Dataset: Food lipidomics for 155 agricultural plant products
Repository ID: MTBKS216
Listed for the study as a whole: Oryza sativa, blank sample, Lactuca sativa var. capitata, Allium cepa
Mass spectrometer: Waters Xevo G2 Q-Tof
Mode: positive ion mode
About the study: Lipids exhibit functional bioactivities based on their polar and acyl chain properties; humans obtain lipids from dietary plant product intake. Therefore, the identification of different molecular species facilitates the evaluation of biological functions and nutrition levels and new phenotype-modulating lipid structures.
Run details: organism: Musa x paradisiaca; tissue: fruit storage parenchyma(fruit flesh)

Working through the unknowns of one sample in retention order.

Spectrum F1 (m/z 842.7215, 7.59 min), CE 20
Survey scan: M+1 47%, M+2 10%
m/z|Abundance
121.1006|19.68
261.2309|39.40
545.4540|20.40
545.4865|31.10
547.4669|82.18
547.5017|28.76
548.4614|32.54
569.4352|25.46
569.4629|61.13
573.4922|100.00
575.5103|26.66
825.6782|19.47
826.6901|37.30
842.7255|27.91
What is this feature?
Ion formula C53H96NO6+; adduct and structure open. This scan alone may not settle the call.

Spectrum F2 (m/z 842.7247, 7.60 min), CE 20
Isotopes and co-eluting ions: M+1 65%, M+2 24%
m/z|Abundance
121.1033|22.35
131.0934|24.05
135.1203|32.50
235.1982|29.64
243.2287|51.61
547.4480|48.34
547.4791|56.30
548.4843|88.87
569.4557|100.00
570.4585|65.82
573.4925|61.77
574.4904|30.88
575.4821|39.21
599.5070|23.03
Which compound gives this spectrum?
Ion formula C53H96NO6+; adduct and structure open. This scan alone may not settle the call.

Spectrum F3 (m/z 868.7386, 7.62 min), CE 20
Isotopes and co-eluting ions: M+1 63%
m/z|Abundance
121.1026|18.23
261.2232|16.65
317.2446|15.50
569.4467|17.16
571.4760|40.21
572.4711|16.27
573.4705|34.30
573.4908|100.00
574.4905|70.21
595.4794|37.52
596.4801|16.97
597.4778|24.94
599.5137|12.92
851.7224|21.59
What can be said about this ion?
Ion formula C55H98NO6+; adduct and structure open. This scan alone may not settle the call.

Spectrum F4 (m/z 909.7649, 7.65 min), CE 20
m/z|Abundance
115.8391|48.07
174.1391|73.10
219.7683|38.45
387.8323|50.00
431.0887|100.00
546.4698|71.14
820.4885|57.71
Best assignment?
Ion formula C57H101N2O6+; adduct and structure open. This ion alone may not settle the call.

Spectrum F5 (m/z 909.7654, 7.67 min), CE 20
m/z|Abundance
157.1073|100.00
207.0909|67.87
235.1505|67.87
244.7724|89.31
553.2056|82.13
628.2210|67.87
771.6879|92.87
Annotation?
Tentative composition C57H101N2O6+. This ion alone may not settle the call. Much of the strong signal is not assigned to this ion.

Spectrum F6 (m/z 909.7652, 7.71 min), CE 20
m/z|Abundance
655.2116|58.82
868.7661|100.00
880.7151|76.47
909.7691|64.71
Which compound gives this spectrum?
Tentative composition C57H101N2O6+. This ion alone may not settle the call.

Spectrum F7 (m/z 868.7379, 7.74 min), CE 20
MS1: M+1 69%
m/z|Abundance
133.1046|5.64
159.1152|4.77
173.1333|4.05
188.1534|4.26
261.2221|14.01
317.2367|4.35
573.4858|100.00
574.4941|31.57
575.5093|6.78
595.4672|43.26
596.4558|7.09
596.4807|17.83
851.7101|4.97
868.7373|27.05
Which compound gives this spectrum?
Ion C55H98NO6+, likely [M+NH4]+ of C55H94O6; structure open. This scan alone may not settle the call.
Peaks:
- 868.7373 C55H98NO6+ precursor
- 851.7101 C55H95O6+ (NH3 lost)
- 596.4807 C39H64O4+•
- 574.4941 C37H66O4+•
- 573.4858 C37H65O4+
- 261.2221 C18H29O+
- 173.1333 C13H17+

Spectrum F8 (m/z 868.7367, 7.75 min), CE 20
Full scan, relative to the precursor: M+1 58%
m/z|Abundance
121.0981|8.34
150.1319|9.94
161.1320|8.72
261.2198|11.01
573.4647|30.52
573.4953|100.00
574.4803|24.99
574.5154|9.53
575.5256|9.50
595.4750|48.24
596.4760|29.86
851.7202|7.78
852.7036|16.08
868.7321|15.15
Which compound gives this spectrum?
Ion formula C55H98NO6+; adduct and structure open. This scan alone may not settle the call.
Peaks:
- 868.7321 C55H98NO6+ precursor
- 852.7036 C54H94NO6+ (CH4 lost)
- 595.4750 C39H63O4+
- 575.5256 C34H71O6+
- 574.4803 C36H64NO4+
- 161.1320 C12H17+

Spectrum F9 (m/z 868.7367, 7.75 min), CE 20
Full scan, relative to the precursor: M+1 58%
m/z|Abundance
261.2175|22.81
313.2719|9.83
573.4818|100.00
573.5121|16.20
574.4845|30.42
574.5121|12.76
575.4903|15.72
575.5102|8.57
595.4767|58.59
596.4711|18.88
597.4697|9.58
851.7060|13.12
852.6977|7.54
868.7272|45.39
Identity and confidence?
Ion formula C55H98NO6+; adduct and structure open. This scan alone may not settle the call.

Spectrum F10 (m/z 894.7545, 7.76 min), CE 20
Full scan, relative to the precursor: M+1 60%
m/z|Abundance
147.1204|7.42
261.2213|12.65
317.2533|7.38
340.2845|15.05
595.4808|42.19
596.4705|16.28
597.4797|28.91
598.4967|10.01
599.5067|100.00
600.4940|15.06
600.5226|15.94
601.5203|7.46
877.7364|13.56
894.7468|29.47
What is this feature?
Ion formula C57H100NO6+; adduct and structure open. This scan alone may not settle the call.

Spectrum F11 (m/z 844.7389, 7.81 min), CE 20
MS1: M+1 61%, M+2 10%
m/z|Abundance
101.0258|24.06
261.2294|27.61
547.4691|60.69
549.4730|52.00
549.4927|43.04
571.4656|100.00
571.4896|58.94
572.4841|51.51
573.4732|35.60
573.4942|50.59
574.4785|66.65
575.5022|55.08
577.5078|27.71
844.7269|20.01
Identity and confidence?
Tentative composition C53H98NO6+. This scan alone may not settle the call.

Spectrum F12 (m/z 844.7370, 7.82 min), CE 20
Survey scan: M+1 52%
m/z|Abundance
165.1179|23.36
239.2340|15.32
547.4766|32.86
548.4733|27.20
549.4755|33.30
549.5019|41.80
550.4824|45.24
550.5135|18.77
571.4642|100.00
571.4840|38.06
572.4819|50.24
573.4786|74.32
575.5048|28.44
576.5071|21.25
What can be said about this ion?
Ion formula C53H98NO6+; adduct and structure open. This scan alone may not settle the call.

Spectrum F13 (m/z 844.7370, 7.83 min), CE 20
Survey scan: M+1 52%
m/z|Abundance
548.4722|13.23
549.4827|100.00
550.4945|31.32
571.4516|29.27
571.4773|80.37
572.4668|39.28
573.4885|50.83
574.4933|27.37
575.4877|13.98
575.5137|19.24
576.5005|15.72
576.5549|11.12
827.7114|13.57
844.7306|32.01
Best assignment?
Ion formula C53H98NO6+; adduct and structure open.

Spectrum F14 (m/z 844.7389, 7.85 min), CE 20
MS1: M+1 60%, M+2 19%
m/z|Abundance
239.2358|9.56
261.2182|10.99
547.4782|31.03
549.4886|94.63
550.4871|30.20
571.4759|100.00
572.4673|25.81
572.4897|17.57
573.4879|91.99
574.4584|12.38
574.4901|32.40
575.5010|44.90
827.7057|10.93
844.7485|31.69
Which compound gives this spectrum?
Ion formula C53H98NO6+; adduct and structure open.
Peaks:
- 844.7485 C53H98NO6+ precursor
- 575.5010 C37H67O4+
- 574.4584 C36H62O5+•
- 573.4879 C37H65O4+
- 572.4897 C33H66NO6+
- 572.4673 C36H62NO4+
- 549.4886 C35H65O4+
- 239.2358 C16H31O+

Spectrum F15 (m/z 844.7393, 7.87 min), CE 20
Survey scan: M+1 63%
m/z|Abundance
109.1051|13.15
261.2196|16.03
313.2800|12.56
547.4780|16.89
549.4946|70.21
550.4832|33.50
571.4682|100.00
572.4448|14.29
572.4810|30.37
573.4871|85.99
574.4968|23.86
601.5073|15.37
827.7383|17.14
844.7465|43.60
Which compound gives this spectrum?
Ion formula C53H98NO6+; adduct and structure open. Likely class: Glycerolipids.
Peaks:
- 844.7465 C53H98NO6+ precursor
- 827.7383 C53H97NO5+•
- 601.5073 C38H67NO4+•
- 574.4968 C37H66O4+•
- 573.4871 C37H65O4+
- 572.4810 C37H64O4+•
- 572.4448 C36H60O5+•
- 550.4832 C34H64NO4+

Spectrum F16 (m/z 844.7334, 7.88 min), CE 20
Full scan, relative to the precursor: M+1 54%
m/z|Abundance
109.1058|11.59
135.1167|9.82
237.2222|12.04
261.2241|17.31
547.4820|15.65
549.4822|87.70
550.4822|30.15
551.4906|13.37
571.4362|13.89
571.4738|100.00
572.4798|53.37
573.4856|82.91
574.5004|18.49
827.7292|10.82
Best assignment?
Ion formula C53H98NO6+; adduct and structure open. Likely class: Glycerolipids. This scan alone may not settle the call.
Peaks:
- 573.4856 C37H65O4+
- 572.4798 C37H64O4+•
- 571.4738 C37H63O4+
- 550.4822 C34H64NO4+
- 237.2222 C16H29O+
- 135.1167 C10H15+

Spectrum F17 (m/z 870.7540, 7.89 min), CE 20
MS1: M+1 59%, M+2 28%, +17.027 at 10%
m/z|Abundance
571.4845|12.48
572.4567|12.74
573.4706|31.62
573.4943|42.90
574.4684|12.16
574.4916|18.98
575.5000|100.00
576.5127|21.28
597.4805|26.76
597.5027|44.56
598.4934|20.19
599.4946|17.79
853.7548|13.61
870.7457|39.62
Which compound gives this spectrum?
Ion formula C55H100NO6+; adduct and structure open. This scan alone may not settle the call.

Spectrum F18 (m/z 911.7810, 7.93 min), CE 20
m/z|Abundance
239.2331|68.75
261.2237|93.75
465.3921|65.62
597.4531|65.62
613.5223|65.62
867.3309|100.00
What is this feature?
Ion formula C57H103N2O6+; adduct and structure open. This ion alone may not settle the call.

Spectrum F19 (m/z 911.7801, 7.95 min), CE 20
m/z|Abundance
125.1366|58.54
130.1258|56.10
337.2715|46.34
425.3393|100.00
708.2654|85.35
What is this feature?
Tentative composition C57H103N2O6+. This ion alone may not settle the call. Much of the strong signal is not assigned to this ion.

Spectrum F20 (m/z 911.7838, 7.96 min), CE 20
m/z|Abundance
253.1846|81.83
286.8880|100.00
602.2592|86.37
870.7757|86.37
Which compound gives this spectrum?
Tentative composition C57H103N2O6+. This ion alone may not settle the call.

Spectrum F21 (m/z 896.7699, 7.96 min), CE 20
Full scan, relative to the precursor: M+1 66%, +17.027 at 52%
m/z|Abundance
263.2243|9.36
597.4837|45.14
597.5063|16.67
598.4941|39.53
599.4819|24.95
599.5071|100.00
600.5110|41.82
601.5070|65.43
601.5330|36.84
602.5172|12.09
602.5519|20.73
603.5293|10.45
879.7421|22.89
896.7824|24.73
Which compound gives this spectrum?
Ion formula C57H102NO6+; adduct and structure open. This scan alone may not settle the call.

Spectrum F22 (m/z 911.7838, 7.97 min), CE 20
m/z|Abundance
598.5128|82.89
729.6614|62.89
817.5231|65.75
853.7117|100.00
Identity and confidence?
Tentative composition C57H103N2O6+. This ion alone may not settle the call.
Peaks:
- 853.7117 C54H95NO6+•
- 729.6614 C47H87NO4+•

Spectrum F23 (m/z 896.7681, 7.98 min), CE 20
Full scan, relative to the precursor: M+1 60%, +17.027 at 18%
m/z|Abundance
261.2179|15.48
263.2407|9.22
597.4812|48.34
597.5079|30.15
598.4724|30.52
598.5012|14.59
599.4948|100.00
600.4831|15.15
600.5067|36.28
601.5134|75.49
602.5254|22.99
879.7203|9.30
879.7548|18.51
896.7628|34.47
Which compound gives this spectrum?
Tentative composition C57H102NO6+. This scan alone may not settle the call.

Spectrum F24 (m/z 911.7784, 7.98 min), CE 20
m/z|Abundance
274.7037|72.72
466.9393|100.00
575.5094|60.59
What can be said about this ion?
Ion formula C57H103N2O6+; adduct and structure open. This ion alone may not settle the call.

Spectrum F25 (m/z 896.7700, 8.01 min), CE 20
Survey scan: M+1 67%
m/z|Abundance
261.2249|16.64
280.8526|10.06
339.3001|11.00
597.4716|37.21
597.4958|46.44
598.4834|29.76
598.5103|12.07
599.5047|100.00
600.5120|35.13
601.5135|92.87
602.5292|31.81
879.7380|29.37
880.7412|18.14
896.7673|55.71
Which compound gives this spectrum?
Ion formula C57H102NO6+; adduct and structure open. This scan alone may not settle the call.
Peaks:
- 896.7673 C57H102NO6+ precursor
- 880.7412 C56H98NO6+ (CH4 lost)
- 602.5292 C39H70O4+•
- 600.5120 C39H68O4+•
- 599.5047 C39H67O4+
- 598.4834 C38H64NO4+

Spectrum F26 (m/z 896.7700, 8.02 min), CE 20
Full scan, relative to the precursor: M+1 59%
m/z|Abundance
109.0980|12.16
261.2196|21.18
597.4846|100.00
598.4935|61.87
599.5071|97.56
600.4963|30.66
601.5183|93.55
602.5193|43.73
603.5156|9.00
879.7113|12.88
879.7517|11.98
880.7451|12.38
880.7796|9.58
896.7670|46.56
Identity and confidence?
Ion formula C57H102NO6+; adduct and structure open. This scan alone may not settle the call.

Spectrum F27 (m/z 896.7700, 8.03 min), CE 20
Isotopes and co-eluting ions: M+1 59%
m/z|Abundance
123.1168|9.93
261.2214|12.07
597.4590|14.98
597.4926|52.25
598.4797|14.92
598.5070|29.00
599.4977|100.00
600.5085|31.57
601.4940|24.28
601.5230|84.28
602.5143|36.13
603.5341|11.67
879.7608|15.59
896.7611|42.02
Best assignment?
Ion formula C57H102NO6+; adduct and structure open. This scan alone may not settle the call.

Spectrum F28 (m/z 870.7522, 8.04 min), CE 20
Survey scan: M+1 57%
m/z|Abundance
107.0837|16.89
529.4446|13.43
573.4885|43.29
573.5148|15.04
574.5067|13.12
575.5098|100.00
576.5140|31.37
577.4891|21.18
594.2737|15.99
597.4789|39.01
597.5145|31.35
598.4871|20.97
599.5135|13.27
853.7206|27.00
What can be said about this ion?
Ion formula C55H100NO6+; adduct and structure open. This scan alone may not settle the call.
Peaks:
- 597.5145 C39H67NO3+•
- 574.5067 C33H68NO6+
- 573.4885 C37H65O4+
- 529.4446 C31H61O6+

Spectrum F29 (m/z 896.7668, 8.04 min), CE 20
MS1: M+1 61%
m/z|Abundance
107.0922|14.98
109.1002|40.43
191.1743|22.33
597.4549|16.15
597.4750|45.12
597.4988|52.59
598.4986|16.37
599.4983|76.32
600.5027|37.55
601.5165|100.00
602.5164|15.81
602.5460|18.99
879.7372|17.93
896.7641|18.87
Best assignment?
Ion formula C57H102NO6+; adduct and structure open. This scan alone may not settle the call.
Peaks:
- 896.7641 C57H102NO6+ precursor
- 602.5164 C38H68NO4+
- 601.5165 C39H69O4+
- 598.4986 C39H66O4+•
- 597.4750 C38H63NO4+•
- 109.1002 C8H13+
